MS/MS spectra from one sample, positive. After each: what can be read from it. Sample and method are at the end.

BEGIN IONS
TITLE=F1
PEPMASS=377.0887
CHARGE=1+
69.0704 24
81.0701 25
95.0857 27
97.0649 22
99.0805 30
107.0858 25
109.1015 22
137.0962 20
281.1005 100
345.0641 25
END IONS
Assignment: Ion C14H18N4NaO5S+, likely [M+Na]+ of C14H18N4O5S; structure open. This ion alone may not settle the call. (p = 0.90). tR 247 s.
Assigned peaks: 69.0704 C5H9+; 81.0701 C6H9+; 95.0857 C7H11+; 97.0649 C6H9O+; 99.0805 C6H11O+; 107.0858 C8H11+; 109.1015 C8H13+; 137.0962 C9H13O+; 281.1005 C13H14N4NaO2+ (CH4O3S lost); 345.0641 C13H14N4NaO4S+ (CH4O lost)

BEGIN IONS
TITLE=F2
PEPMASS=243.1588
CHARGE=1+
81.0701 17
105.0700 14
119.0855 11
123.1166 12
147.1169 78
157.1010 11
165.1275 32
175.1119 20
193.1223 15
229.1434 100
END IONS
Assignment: Tentatively the lipid FA 12:2;O2 methyl ester (C13H22O4, [M+H]+). (p = 0.55). tR 246 s.
Assigned peaks: 81.0701 C6H9+ (C7H14O4 lost); 105.0700 C8H9+ (C5H14O4 lost); 119.0855 C9H11+ (C4H12O4 lost); 123.1166 C9H15+ (C4H8O4 lost); 147.1169 C11H15+ (C2H8O4 lost); 157.1010 C12H13+ (CH10O4 lost); 165.1275 C11H17O+ (C2H6O3 lost); 175.1119 C12H15O+ (CH8O3 lost); 193.1223 C12H17O2+ (CH6O2 lost); 229.1434 C12H21O4+ (CH2 lost)

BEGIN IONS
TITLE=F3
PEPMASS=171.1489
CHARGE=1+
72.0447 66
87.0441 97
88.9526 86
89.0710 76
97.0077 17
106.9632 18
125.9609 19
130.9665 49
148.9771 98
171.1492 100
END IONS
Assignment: Ion C9H19N2O+, likely [M+H]+ of C9H18N2O; structure open. Some main peaks are unassigned, so the spectrum may be mixed. tR 253 s.

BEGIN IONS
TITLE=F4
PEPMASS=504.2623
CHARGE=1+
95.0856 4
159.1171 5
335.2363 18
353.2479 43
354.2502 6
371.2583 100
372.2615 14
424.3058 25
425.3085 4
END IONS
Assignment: Ion formula probably C24H42NO8S+. tR 254 s.

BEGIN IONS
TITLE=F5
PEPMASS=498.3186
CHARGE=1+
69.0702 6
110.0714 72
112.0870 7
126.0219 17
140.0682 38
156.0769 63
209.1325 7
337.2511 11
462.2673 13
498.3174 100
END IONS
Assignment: Small ions: 156.0769 C6H10N3O2+, 112.0870 C5H10N3+, 110.0714 C5H8N3+, 69.0702 C5H9+. tR 248 s.

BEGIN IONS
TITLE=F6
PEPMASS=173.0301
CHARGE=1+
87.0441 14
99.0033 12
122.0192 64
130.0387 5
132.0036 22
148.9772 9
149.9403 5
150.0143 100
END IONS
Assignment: Reads as inorganic or metal-containing ion. This scan alone may not settle the call. (p = 0.78). tR 245 s.

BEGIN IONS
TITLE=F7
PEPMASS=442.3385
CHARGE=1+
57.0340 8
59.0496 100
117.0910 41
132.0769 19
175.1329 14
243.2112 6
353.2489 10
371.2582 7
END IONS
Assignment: [M+NH4]+ of C21H44O8, probably PPG (7), CC(O)COC(C)COC(C)COC(C)COC(C)COC(C)COC(C)CO. Likely class: Organooxygen compounds. (p = 0.82). tR 253 s.
Assigned peaks: 57.0340 C3H5O+; 59.0496 C3H7O+; 117.0910 C6H13O2+; 175.1329 C9H19O3+; 243.2112 C18H27+ (C3H21NO8 lost)
Structure candidates for C21H44O8 [M+NH4]+, most likely first: 0.82 PPG (7), CC(O)COC(C)COC(C)COC(C)COC(C)COC(C)COC(C)CO; 0.03 CC(O)COCC(C)OCC(C)OCC(C)OCC(C)OCC(C)OCC(C)O; 0.15 none of these

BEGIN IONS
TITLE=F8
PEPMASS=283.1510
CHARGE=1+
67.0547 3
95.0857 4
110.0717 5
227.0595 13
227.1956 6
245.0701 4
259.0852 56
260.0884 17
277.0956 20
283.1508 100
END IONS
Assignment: Ion formula C13H24NaO5+; adduct and structure open. This ion alone may not settle the call. Some main peaks are unassigned, so the spectrum may be mixed. tR 247 s.

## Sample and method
Species: Mus musculus
Mass spectrometer: Q Exactive
Preparation in this study: Mouse feces extracts analysed by C18 reversed-phase UHPLC on a Thermo Q Exactive, positive polarity LC-MS/MS.
Genotype: ob/ob leptin-deficient
Material: feces
Medium: normal chow diet
Dataset: SEED - Fpr1
